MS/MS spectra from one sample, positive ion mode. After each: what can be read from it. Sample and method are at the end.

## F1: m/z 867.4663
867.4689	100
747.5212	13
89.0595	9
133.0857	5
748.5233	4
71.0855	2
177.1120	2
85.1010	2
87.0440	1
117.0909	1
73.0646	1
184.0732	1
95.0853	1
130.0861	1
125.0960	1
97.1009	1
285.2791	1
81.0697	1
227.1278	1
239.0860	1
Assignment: Low-mass fragments fit 133.0857 C6H13O3+, 130.0861 C6H12NO2+, 125.0960 C8H13O+, 117.0909 C6H13O2+, 97.1009 C7H13+, 95.0853 C7H11+, 89.0595 C4H9O2+, 87.0440 C4H7O2+, 85.1010 C6H13+, 73.0646 C4H9O+, 71.0855 C5H11+. Often a marker: 133.0857 (polyethylene glycol unit), 89.0595 (polyethylene glycol unit); isomers are possible. RT 7.6 min.

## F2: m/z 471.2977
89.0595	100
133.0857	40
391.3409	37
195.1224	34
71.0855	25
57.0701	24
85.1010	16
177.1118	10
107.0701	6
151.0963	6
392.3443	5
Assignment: Likely formula C22H46O8S ([M+H]+, ion C22H47O8S+). RT 7.3 min.
Peaks: 57.0701: C4H9+; 71.0855: C5H11+; 85.1010: C6H13+; 89.0595: C4H9O2+; 107.0701: C4H11O3+; 133.0857: C6H13O3+; 151.0963: C6H15O4+; 177.1118: C8H17O4+; 195.1224: C8H19O5+; 391.3409: C22H47O5+ loss of SO3
Candidates for C22H46O8S [M+H]+, with the chance of each: CCCCCCCCCCCCCCOCCOCCOCCOCCOS(=O)(=O)O, p=0.49; something else, p=0.51

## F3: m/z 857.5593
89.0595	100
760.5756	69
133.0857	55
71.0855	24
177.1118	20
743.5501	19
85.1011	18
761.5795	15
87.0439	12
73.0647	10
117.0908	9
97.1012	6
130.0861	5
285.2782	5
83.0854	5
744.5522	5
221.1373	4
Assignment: Low-mass fragments fit 133.0857 C6H13O3+, 130.0861 C6H12NO2+, 117.0908 C6H13O2+, 97.1012 C7H13+, 89.0595 C4H9O2+, 87.0439 C4H7O2+, 85.1011 C6H13+, 73.0647 C4H9O+, 71.0855 C5H11+. Often a marker: 133.0857 (polyethylene glycol unit), 89.0595 (polyethylene glycol unit); isomers are possible. RT 7.6 min.

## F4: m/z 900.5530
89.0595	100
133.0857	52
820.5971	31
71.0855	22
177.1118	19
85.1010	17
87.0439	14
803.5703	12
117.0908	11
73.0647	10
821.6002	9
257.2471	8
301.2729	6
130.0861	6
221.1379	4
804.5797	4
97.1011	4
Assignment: [M+NH4]+ of C40H82O18S; a weak lead is CCCCCCCCCCCCOCCOCCOCCOCCOCCOCCOCCOCCOCCOCCOCCOCCOCCOCCOS(=O)(=O)O or something close to it. RT 6.7 min.
Peaks: 71.0855: C5H11+; 73.0647: C4H9O+; 85.1010: C6H13+; 87.0439: C4H7O2+; 89.0595: C4H9O2+; 97.1011: C7H13+; 117.0908: C6H13O2+; 133.0857: C6H13O3+; 177.1118: C8H17O4+; 221.1379: C10H21O5+; 257.2471: C16H33O2+; 301.2729: C18H37O3+; 803.5703: C40H83O15+ loss of H3NO3S
Candidates for C40H82O18S [M+NH4]+, with the chance of each: CCCCCCCCCCCCOCCOCCOCCOCCOCCOCCOCCOCCOCCOCCOCCOCCOCCOCCOS(=O)(=O)O, p=0.51; something else, p=0.49

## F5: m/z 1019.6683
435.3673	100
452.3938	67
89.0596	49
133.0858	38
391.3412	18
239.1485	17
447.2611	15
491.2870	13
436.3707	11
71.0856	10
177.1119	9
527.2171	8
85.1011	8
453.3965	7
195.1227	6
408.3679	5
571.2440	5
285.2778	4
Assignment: Low-mass fragments fit 133.0858 C6H13O3+, 89.0596 C4H9O2+, 85.1011 C6H13+, 71.0856 C5H11+. Often a marker: 133.0858 (polyethylene glycol unit), 89.0596 (polyethylene glycol unit); isomers are possible. RT 7.4 min.

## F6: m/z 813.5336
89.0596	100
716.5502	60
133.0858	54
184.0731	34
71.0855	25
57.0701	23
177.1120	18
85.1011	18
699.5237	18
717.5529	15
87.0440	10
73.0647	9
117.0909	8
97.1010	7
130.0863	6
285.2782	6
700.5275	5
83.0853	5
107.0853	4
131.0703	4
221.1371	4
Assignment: Low-mass fragments fit 133.0858 C6H13O3+, 130.0863 C6H12NO2+, 117.0909 C6H13O2+, 97.1010 C7H13+, 89.0596 C4H9O2+, 87.0440 C4H7O2+, 85.1011 C6H13+, 73.0647 C4H9O+, 71.0855 C5H11+, 57.0701 C4H9+. Often a marker: 133.0858 (polyethylene glycol unit), 89.0596 (polyethylene glycol unit); isomers are possible. RT 7.6 min.

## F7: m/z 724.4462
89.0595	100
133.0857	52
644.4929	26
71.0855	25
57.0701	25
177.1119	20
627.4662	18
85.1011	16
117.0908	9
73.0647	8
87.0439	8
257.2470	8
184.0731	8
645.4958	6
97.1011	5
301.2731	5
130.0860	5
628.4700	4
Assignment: Low-mass fragments fit 133.0857 C6H13O3+, 117.0908 C6H13O2+, 97.1011 C7H13+, 89.0595 C4H9O2+, 87.0439 C4H7O2+, 85.1011 C6H13+, 73.0647 C4H9O+, 71.0855 C5H11+, 57.0701 C4H9+. Often a marker: 133.0857 (polyethylene glycol unit), 89.0595 (polyethylene glycol unit); isomers are possible. RT 6.8 min.

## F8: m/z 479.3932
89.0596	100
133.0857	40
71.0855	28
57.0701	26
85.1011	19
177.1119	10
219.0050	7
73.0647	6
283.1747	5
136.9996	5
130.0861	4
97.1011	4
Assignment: [M+H]+ of C26H54O7; a weak lead is 3,6,9,12,15,18-Hexaoxadotriacontan-1-ol, CCCCCCCCCCCCCCOCCOCCOCCOCCOCCOCCO or something close to it. Class: Organooxygen compounds. RT 7.4 min.
Peaks: 57.0701: C4H9+; 71.0855: C5H11+; 73.0647: C4H9O+; 85.1011: C6H13+; 97.1011: C7H13+; 283.1747: C12H27O7+
Candidates for C26H54O7 [M+H]+, with the chance of each: 3,6,9,12,15,18-Hexaoxadotriacontan-1-ol, CCCCCCCCCCCCCCOCCOCCOCCOCCOCCOCCO, p=0.66; something else, p=0.34

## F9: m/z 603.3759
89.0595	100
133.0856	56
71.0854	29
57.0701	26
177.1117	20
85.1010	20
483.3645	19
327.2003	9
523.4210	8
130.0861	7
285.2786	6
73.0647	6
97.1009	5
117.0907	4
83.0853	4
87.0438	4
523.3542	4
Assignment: [M+H]+ of C28H58O11S; a weak lead is CCCCCCCCCCCCCCOCCOCCOCCOCCOCCOCCOCCOS(=O)(=O)O or something close to it. Class: Organic sulfuric acids and derivatives. RT 7.5 min.
Peaks: 57.0701: C4H9+; 71.0854: C5H11+; 73.0647: C4H9O+; 83.0853: C6H11+; 85.1010: C6H13+; 87.0438: C4H7O2+; 89.0595: C4H9O2+; 97.1009: C7H13+; 117.0907: C6H13O2+; 133.0856: C6H13O3+; 177.1117: C8H17O4+; 285.2786: C18H37O2+; 327.2003: C14H31O8+; 523.4210: C28H59O8+ loss of SO3
Candidates for C28H58O11S [M+H]+, with the chance of each: CCCCCCCCCCCCCCOCCOCCOCCOCCOCCOCCOCCOS(=O)(=O)O, p=0.51; something else, p=0.49

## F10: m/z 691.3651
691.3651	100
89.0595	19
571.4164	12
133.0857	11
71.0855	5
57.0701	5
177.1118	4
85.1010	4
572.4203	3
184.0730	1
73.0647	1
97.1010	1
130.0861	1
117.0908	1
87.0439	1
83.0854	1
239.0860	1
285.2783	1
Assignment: Low-mass fragments fit 133.0857 C6H13O3+, 130.0861 C6H12NO2+, 117.0908 C6H13O2+, 97.1010 C7H13+, 89.0595 C4H9O2+, 87.0439 C4H7O2+, 85.1010 C6H13+, 83.0854 C6H11+, 73.0647 C4H9O+, 71.0855 C5H11+, 57.0701 C4H9+. Often a marker: 133.0857 (polyethylene glycol unit), 89.0595 (polyethylene glycol unit); isomers are possible. RT 7.5 min.

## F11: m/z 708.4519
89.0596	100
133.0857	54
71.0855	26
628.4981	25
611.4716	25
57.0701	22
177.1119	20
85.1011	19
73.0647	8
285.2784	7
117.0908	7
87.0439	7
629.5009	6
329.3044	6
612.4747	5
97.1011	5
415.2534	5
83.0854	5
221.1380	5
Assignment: [M+NH4]+ of C32H66O13S; a weak lead is CCCCCCCCCCCCCCOCCOCCOCCOCCOCCOCCOCCOCCOCCOS(=O)(=O)O or something close to it. Class: Organic sulfuric acids and derivatives. RT 7.5 min.
Peaks: 57.0701: C4H9+; 71.0855: C5H11+; 73.0647: C4H9O+; 83.0854: C6H11+; 85.1011: C6H13+; 87.0439: C4H7O2+; 89.0596: C4H9O2+; 97.1011: C7H13+; 117.0908: C6H13O2+; 133.0857: C6H13O3+; 177.1119: C8H17O4+; 221.1380: C10H21O5+; 285.2784: C18H37O2+; 329.3044: C20H41O3+; 415.2534: C18H39O10+; 611.4716: C32H67O10+ loss of H3NO3S
Candidates for C32H66O13S [M+NH4]+, with the chance of each: CCCCCCCCCCCCCCOCCOCCOCCOCCOCCOCCOCCOCCOCCOS(=O)(=O)O, p=0.51; something else, p=0.49

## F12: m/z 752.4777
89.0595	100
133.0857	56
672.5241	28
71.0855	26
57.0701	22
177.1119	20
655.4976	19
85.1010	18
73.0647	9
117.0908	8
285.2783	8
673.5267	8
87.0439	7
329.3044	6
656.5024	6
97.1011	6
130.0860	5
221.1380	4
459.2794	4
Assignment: [M+NH4]+ of C34H70O14S; a weak lead is CCCCCCCCCCCCCCOCCOCCOCCOCCOCCOCCOCCOCCOCCOCCOS(=O)(=O)O or something close to it. Class: Organic sulfuric acids and derivatives. RT 7.5 min.
Peaks: 57.0701: C4H9+; 71.0855: C5H11+; 73.0647: C4H9O+; 85.1010: C6H13+; 87.0439: C4H7O2+; 89.0595: C4H9O2+; 97.1011: C7H13+; 117.0908: C6H13O2+; 133.0857: C6H13O3+; 177.1119: C8H17O4+; 221.1380: C10H21O5+; 285.2783: C18H37O2+; 329.3044: C20H41O3+; 459.2794: C20H43O11+; 655.4976: C34H71O11+ loss of H3NO3S
Candidates for C34H70O14S [M+NH4]+, with the chance of each: CCCCCCCCCCCCCCOCCOCCOCCOCCOCCOCCOCCOCCOCCOCCOS(=O)(=O)O, p=0.62; something else, p=0.38

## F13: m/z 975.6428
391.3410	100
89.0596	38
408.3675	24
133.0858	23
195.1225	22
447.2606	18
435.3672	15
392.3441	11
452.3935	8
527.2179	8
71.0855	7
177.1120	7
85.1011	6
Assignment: Low-mass fragments fit 133.0858 C6H13O3+, 89.0596 C4H9O2+, 85.1011 C6H13+, 71.0855 C5H11+. Often a marker: 133.0858 (polyethylene glycol unit), 89.0596 (polyethylene glycol unit); isomers are possible. RT 7.4 min.

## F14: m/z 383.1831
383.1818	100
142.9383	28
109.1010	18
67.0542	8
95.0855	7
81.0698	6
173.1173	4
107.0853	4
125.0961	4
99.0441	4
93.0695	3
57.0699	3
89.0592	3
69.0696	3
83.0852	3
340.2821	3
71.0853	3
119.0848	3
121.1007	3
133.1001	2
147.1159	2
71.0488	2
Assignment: Low-mass fragments fit 173.1173 C9H17O3+, 125.0961 C8H13O+, 121.1007 C9H13+, 119.0848 C9H11+, 109.1010 C8H13+, 107.0853 C8H11+, 99.0441 C5H7O2+, 95.0855 C7H11+, 93.0695 C7H9+, 89.0592 C4H9O2+, 83.0852 C6H11+, 81.0698 C6H9+, 71.0853 C5H11+, 71.0488 C4H7O+, 69.0696 C5H9+, 67.0542 C5H7+, 57.0699 C4H9+. RT 7.0 min.

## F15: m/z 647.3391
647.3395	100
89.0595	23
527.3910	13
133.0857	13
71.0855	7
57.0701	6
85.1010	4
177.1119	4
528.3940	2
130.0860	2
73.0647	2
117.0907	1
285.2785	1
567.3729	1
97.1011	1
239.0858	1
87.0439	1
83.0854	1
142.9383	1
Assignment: Ion formula probably C30H56KO12+. This ion alone may not settle the call. RT 7.5 min.
Peaks: 57.0701: C4H9+; 71.0855: C5H11+; 73.0647: C4H9O+; 83.0854: C6H11+; 85.1010: C6H13+; 87.0439: C4H7O2+; 89.0595: C4H9O2+; 97.1011: C7H13+; 117.0907: C6H13O2+; 133.0857: C6H13O3+; 142.9383: C2KO5+; 177.1119: C8H17O4+; 239.0858: C19H11+; 285.2785: C18H37O2+; 567.3729: C28H55O11+ loss of C2HKO; 647.3395: C30H56KO12+ (precursor)

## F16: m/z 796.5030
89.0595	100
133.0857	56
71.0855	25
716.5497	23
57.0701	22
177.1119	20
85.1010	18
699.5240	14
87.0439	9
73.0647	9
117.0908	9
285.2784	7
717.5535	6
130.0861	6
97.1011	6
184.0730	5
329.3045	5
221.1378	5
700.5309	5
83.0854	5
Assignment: Low-mass fragments fit 133.0857 C6H13O3+, 130.0861 C6H12NO2+, 117.0908 C6H13O2+, 97.1011 C7H13+, 89.0595 C4H9O2+, 87.0439 C4H7O2+, 85.1010 C6H13+, 73.0647 C4H9O+, 71.0855 C5H11+, 57.0701 C4H9+. Often a marker: 133.0857 (polyethylene glycol unit), 89.0595 (polyethylene glycol unit); isomers are possible. RT 7.5 min.

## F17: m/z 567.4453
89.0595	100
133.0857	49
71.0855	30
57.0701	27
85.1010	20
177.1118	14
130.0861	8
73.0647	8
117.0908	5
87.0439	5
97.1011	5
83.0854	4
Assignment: [M+H]+ of C30H62O9; a weak lead is CCCCCCCCCCCCCCOCCOCCOCCOCCOCCOCCOCCOCCO or something close to it. Class: Organooxygen compounds. RT 7.5 min.
Peaks: 57.0701: C4H9+; 71.0855: C5H11+; 73.0647: C4H9O+; 83.0854: C6H11+; 85.1010: C6H13+; 87.0439: C4H7O2+; 89.0595: C4H9O2+; 97.1011: C7H13+; 117.0908: C6H13O2+; 133.0857: C6H13O3+; 177.1118: C8H17O4+
Candidates for C30H62O9 [M+H]+, with the chance of each: CCCCCCCCCCCCCCOCCOCCOCCOCCOCCOCCOCCOCCO, p=0.52; something else, p=0.48

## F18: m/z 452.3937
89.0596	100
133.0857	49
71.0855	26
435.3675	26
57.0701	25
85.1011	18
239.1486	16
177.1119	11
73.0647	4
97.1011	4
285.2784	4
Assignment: [M+NH4]+ of C24H50O6; a weak lead is CCCCCCCCCCCCCCOCCOCCOCCOCCOCCO or something close to it. Class: Organooxygen compounds. RT 7.4 min.
Peaks: 57.0701: C4H9+; 71.0855: C5H11+; 73.0647: C4H9O+; 85.1011: C6H13+; 97.1011: C7H13+; 239.1486: C10H23O6+; 435.3675: C24H51O6+ loss of NH3
Candidates for C24H50O6 [M+NH4]+, with the chance of each: CCCCCCCCCCCCCCOCCOCCOCCOCCOCCO, p=0.55; something else, p=0.45

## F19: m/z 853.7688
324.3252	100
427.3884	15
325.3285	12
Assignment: Ion formula probably C50H101N4O6+. RT 7.1 min.
Peaks: 324.3252: C21H42NO+; 427.3884: C25H51N2O3+
Candidates for C25H50N2O3 [2M+H]+, with the chance of each: carboxymethyl-dimethyl-[3-(octadecanoylamino)propyl]azanium, CCCCCCCCCCCCCCCCCC(=O)NCCC[N+](C)(C)CC(=O)[O-], p=0.30; something else, p=0.70

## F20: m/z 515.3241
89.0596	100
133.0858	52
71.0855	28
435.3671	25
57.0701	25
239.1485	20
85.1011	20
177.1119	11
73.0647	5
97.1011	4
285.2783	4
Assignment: Ion formula probably C24H51O9S+. RT 7.4 min.
Peaks: 57.0701: C4H9+; 71.0855: C5H11+; 73.0647: C4H9O+; 85.1011: C6H13+; 89.0596: C4H9O2+; 97.1011: C7H13+; 133.0858: C6H13O3+; 177.1119: C8H17O4+; 239.1485: C10H23O6+; 285.2783: C18H37O2+; 435.3671: C24H51O6+ loss of SO3
Candidates for C24H50O9S [M+H]+, with the chance of each: CCCCCCCCCCCCCCOCCOCCOCCOCCOCCOS(=O)(=O)O, p=0.29; something else, p=0.71

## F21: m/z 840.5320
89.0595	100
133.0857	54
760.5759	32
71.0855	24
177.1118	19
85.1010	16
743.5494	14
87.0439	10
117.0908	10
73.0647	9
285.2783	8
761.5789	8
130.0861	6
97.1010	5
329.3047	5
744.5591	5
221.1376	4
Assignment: [M+NH4]+ of C38H78O16S; a weak lead is CCCCCCCCCCCCCCOCCOCCOCCOCCOCCOCCOCCOCCOCCOCCOCCOCCOS(=O)(=O)O or something close to it. RT 7.6 min.
Peaks: 71.0855: C5H11+; 73.0647: C4H9O+; 85.1010: C6H13+; 87.0439: C4H7O2+; 89.0595: C4H9O2+; 97.1010: C7H13+; 117.0908: C6H13O2+; 133.0857: C6H13O3+; 177.1118: C8H17O4+; 221.1376: C10H21O5+; 285.2783: C18H37O2+; 329.3047: C20H41O3+; 743.5494: C38H79O13+ loss of H3NO3S
Candidates for C38H78O16S [M+NH4]+, with the chance of each: CCCCCCCCCCCCCCOCCOCCOCCOCCOCCOCCOCCOCCOCCOCCOCCOCCOS(=O)(=O)O, p=0.62; something else, p=0.38

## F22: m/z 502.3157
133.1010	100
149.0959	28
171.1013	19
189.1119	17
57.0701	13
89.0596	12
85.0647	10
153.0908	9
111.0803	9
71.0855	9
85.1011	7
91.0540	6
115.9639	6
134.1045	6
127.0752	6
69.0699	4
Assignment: Likely CCCc1ccc(C2OC(C(O)CO)C3OC(c4ccc(CCC)cc4)OC(CCC)C3O2)cc1 (C29H40O6, [M+NH4]+). Class: Benzene and substituted derivatives. RT 7.6 min.
Peaks: 57.0701: C4H9+; 69.0699: C5H9+; 71.0855: C5H11+; 85.0647: C5H9O+; 85.1011: C6H13+; 91.0540: C7H7+ benzyl/tropylium; 111.0803: C7H11O+; 127.0752: C7H11O2+; 133.1010: C10H13+; 149.0959: C10H13O+; 153.0908: C9H13O2+; 171.1013: C9H15O3+; 189.1119: C9H17O4+
Candidates for C29H40O6 [M+NH4]+, with the chance of each: CCCc1ccc(C2OC(C(O)CO)C3OC(c4ccc(CCC)cc4)OC(CCC)C3O2)cc1, p=0.79; something else, p=0.21

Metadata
Source given for the study: built environment
Mass spectrometer: Q Exactive
Study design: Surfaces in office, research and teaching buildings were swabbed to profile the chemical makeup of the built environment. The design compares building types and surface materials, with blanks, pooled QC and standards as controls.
Surface location: garbage_can
Setting: office building
Material: metal surface swab
Method: C18 positive ESI Q Exactive Plus
Extract: 50% ethanol
Title: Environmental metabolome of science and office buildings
